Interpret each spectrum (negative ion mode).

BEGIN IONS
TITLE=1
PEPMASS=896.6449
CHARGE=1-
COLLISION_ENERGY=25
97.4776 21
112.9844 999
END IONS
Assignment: The ion is C48H89F3NO10-. Another ion of the same compound would help confirm this. Eluted at 12.0 min.

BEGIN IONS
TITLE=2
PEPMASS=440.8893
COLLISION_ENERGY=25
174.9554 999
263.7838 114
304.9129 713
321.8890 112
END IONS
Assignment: Reads as inorganic or metal-containing ion. Confidence 0.65. Eluted at 5.6 min.

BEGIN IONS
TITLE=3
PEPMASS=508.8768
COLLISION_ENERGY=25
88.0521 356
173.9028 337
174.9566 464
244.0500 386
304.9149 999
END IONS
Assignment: Reads as inorganic or metal-containing ion. Confidence 0.65. Eluted at 4.6 min.

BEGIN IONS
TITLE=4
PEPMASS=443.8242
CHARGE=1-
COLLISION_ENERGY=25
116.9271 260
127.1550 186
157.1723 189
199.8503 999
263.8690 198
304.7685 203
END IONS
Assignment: Reads as inorganic or metal-containing ion. Confidence 0.65. Eluted at 1.3 min.

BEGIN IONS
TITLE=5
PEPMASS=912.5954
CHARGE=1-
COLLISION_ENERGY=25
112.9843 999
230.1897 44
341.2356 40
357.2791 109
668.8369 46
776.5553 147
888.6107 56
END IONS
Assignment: Ion formula probably C47H88NNaO12P-. Another ion of the same compound would help confirm this. Eluted at 10.1 min.

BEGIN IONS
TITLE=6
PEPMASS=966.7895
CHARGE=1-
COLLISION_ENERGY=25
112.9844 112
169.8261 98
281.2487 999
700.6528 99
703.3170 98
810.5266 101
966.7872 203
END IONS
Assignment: Ion formula probably C57H109NO8P-. Confidence 0.59. Eluted at 15.4 min.
Candidates for C57H110NO8P [M-H]-, with the chance of each: CCCCCCCCC=CCCCCCCCC(=O)OC(COC=CCCCCCCCCCCCCCCCC)COP(=O)(O)OCCNC(=O)CCCCCCCCCCCCCCC 0.11; none of these 0.89
Annotated peaks: 281.2487 = C18H33O2-; 966.7872 = precursor

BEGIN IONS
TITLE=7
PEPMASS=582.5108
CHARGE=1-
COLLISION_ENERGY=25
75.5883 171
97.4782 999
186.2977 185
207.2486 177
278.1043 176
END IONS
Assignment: Ion formula probably C35H68NO5-. This scan alone may not settle the call. Much of the strong signal is not assigned to this ion. Eluted at 9.8 min.

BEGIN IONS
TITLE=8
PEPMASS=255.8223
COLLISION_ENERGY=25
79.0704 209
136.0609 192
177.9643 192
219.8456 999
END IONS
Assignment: Reads as inorganic or metal-containing ion. Confidence 0.65. Eluted at 3.7 min.

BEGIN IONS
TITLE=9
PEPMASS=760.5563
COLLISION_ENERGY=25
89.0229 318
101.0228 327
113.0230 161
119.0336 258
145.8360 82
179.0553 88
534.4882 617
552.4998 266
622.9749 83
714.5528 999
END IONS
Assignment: Ion formula probably C41H78NO11-. This scan alone may not settle the call. Confidence 0.71. Eluted at 8.2 min.
Annotated peaks: 179.0553 = C6H11O6-; 534.4882 = C34H64NO3-; 552.4998 = C34H66NO4-; 714.5528 = C40H76NO9- (loss of CH2O2)

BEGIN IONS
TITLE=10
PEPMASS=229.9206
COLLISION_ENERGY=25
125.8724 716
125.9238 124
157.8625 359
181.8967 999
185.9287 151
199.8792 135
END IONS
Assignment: Reads as inorganic or metal-containing ion. Confidence 0.80. The spectrum may be mixed. Eluted at 3.7 min.

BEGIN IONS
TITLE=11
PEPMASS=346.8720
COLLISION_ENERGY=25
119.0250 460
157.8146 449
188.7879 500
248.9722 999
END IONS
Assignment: Reads as inorganic or metal-containing ion. Confidence 0.65. Eluted at 7.4 min.

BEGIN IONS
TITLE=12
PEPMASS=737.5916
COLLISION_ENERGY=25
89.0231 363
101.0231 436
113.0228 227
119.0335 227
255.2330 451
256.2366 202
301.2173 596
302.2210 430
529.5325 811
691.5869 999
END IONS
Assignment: Precursor loses CH2O2 to 691.5869. Eluted at 7.9 min.

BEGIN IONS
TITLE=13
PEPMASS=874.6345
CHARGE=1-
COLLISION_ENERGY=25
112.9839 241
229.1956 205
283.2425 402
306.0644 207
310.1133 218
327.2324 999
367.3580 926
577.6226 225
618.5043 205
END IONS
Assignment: Tentatively the lipid PS 42:1 (C48H92NO10P, [M-H]-). The selected precursor is its M+2 isotope peak. Confidence 0.55. Eluted at 12.8 min.

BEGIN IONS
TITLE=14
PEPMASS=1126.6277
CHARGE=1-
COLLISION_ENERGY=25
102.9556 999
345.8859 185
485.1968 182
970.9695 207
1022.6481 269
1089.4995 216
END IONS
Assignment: Ion formula probably C53H98ClNNaO20-. Another ion of the same compound would help confirm this. Eluted at 7.8 min.

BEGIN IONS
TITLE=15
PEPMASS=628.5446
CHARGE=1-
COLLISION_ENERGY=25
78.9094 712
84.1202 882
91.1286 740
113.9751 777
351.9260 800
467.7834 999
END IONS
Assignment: Reads as inorganic or metal-containing ion. Confidence 0.65. Eluted at 11.9 min.

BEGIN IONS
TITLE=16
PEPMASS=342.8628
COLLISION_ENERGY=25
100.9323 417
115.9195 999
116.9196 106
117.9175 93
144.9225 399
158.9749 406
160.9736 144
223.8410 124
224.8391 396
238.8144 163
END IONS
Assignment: Reads as inorganic or metal-containing ion. Confidence 0.80. Eluted at 1.1 min.

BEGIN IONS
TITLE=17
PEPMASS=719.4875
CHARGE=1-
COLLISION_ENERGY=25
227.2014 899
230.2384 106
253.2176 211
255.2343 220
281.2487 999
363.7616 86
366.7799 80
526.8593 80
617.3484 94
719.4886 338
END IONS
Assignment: C38H72O10P-; most likely C38H73O10P as [M-H]-. No structure assigned. Likely class: Glycerophospholipids. This scan alone may not settle the call. Confidence 0.84. Eluted at 6.5 min.
Annotated peaks: 227.2014 = C14H27O2-; 253.2176 = C16H29O2-; 281.2487 = C18H33O2-; 719.4886 = precursor

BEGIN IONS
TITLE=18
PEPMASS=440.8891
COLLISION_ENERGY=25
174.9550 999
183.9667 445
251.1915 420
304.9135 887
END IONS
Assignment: Reads as inorganic or metal-containing ion. Confidence 0.65. Eluted at 3.6 min.

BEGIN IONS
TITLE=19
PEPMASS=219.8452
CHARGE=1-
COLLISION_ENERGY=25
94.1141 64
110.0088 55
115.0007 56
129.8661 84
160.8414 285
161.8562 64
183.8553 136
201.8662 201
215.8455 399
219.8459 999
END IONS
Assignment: Reads as inorganic or metal-containing ion. Confidence 0.80. The spectrum may be mixed. Eluted at 1.4 min.

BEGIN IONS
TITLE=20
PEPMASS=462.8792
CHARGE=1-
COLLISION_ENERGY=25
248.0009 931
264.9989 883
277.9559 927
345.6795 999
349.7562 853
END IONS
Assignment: Reads as inorganic or metal-containing ion. Confidence 0.65. Eluted at 4.8 min.

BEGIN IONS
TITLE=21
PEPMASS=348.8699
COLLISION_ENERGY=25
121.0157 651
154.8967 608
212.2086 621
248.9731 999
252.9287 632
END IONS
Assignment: Reads as inorganic or metal-containing ion. Confidence 0.65. Eluted at 2.4 min.

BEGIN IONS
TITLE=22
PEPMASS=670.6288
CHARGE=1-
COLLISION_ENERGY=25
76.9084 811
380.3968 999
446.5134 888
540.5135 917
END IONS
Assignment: Reads as inorganic or metal-containing ion. Confidence 0.65. Eluted at 14.8 min.

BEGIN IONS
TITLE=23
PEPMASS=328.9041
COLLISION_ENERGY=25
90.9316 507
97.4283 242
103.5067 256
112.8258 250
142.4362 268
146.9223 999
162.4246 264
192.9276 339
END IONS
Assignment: Reads as inorganic or metal-containing ion. Confidence 0.80. Eluted at 1.7 min.

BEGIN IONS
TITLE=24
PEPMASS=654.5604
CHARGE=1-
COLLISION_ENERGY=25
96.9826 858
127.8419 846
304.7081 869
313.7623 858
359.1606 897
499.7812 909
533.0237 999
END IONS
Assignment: Reads as inorganic or metal-containing ion. Confidence 0.65. Eluted at 11.9 min.

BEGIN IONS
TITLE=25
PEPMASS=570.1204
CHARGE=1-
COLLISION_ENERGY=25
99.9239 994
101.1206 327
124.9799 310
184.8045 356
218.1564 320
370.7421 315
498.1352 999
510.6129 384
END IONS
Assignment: Reads as inorganic or metal-containing ion. Confidence 0.65. Eluted at 1.0 min.

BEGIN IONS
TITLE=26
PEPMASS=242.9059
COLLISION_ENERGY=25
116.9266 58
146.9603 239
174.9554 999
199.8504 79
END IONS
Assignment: Reads as inorganic or metal-containing ion. Confidence 0.80. The spectrum may be mixed. Eluted at 2.4 min.

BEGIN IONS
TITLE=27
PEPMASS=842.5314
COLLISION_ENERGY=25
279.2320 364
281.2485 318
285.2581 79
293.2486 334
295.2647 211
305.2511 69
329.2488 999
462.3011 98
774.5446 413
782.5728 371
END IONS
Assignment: Tentatively the lipid PE O-40:7 (C45H78NO7P, [M-H+HCOONa]-). Another ion of the same compound would help confirm this. Confidence 0.52. Eluted at 9.3 min.
Annotated peaks: 279.2320 = C18H31O2-; 281.2485 = C18H33O2-; 285.2581 = C21H33-; 293.2486 = C19H33O2-; 295.2647 = C19H35O2-; 329.2488 = C22H33O2-; 462.3011 = C30H40NO3-; 774.5446 = C45H77NO7P- (loss of CHNaO2)

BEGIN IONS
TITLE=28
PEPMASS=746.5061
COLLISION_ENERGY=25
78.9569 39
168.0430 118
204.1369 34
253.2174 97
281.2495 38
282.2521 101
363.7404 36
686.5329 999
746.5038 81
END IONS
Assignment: The ion is C40H74O10P-. The selected precursor is its M+1 isotope peak. The spectrum may be mixed. Eluted at 7.0 min.

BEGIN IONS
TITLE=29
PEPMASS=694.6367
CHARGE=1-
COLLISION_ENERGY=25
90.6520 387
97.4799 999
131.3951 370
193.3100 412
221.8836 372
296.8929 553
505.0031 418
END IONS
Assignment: Ion formula probably C43H84NO5-. This scan alone may not settle the call. Much of the strong signal is not assigned to this ion. Eluted at 14.3 min.

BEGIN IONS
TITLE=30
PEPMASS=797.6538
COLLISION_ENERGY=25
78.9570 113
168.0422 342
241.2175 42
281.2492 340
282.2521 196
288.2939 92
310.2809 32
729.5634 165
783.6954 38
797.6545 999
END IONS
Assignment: Ion formula probably C46H90N2O6P-. Another ion of the same compound would help confirm this. Confidence 0.58. The spectrum may be mixed. Eluted at 11.7 min.
Annotated peaks: 168.0422 = C4H11NO4P-; 241.2175 = C15H29O2-; 281.2492 = C18H33O2-; 797.6545 = precursor

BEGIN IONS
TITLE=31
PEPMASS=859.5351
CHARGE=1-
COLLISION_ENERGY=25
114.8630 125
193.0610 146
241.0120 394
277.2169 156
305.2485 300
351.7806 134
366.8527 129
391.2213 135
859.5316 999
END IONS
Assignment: C45H80O13P-; most likely C45H81O13P as [M-H]-. No structure assigned. Likely class: Glycerophospholipids. Confidence 0.89. Eluted at 8.0 min.
Annotated peaks: 241.0120 = C6H10O8P-; 277.2169 = C18H29O2-; 305.2485 = C20H33O2-; 859.5316 = precursor

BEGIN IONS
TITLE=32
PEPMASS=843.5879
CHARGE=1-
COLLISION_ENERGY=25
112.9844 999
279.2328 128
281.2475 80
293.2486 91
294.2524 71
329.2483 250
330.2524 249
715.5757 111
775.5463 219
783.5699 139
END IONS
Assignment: Ion formula probably C43H85N2NaO10P-. Another ion of the same compound would help confirm this. Eluted at 9.3 min.

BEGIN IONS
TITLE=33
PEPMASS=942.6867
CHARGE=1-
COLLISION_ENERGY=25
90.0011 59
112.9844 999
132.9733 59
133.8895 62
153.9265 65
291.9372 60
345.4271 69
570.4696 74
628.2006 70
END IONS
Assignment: Ion formula probably C50H97NNaO13-. Another ion of the same compound would help confirm this. Eluted at 12.6 min.

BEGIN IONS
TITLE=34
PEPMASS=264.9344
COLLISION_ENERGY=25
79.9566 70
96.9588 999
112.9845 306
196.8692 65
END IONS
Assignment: Reads as inorganic or metal-containing ion. Confidence 0.65. The spectrum may be mixed. Eluted at 1.0 min.

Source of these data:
Organism or sample type: Homo sapiens
Mass spectrometer: Thermo Q Exactive Orbitrap
Sample: material: renal cancer cells; strain: RCC4; extract: methanol-chloroform lipid extraction; medium: DMEM with 10% fetal bovine serum; method: negative ion mode; genotype: STBD1 knockdown (shSTBD1)
Dataset: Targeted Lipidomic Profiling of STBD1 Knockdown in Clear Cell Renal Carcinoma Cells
